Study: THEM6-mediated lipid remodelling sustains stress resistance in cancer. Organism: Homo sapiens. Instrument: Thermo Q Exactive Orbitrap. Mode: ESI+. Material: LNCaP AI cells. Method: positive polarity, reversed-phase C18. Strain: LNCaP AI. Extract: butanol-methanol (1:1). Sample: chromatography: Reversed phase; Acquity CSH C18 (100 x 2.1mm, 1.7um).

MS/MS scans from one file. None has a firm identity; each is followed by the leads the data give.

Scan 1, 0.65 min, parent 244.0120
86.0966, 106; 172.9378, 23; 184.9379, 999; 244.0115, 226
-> Reads as inorganic or metal-containing ion.

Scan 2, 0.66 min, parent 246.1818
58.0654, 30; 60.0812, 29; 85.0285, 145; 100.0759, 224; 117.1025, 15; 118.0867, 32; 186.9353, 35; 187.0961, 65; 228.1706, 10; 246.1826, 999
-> Tentative composition C11H24N3O3+. This spectrum alone may not be enough to confirm it.
Candidates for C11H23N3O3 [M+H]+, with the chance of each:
N8-succinylspermidine, NCCCNCCCCNC(=O)CCC(=O)O: 47%
none of these: 53%
Peak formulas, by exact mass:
246.1826 C11H24N3O3+ precursor
228.1706 C11H22N3O2+ (H2O lost)
118.0867 C5H12NO2+
117.1025 C5H13N2O+
100.0759 C5H10NO+
85.0285 C4H5O2+
60.0812 C3H10N+
58.0654 C3H8N+

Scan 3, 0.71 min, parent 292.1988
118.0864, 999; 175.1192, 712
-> By mass alone: 118.0864 C5H12NO2+.

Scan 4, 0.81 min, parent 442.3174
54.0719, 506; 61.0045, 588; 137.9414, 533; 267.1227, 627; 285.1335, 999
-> Tentative composition C24H44NO6+. Some main peaks are unassigned, so the spectrum may be mixed.

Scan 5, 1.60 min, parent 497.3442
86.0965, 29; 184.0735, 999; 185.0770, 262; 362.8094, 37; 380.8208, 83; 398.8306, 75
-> The ion is C24H51NO7P+. What was isolated is the M+1 isotope of that ion.

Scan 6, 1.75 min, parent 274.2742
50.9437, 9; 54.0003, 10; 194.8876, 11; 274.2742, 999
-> Tentative composition C16H36NO2+.

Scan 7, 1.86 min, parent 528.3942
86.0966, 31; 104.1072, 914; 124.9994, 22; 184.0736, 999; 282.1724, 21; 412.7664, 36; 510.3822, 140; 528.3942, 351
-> Mass differences fit H2O to 510.3822. By mass alone: 104.1072 C5H14NO+. Possible markers: 104.1072 (choline).

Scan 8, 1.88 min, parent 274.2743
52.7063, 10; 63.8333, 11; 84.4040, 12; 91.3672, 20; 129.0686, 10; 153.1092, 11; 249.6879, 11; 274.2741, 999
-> Tentative composition C16H36NO2+. This scan alone may not settle the call.
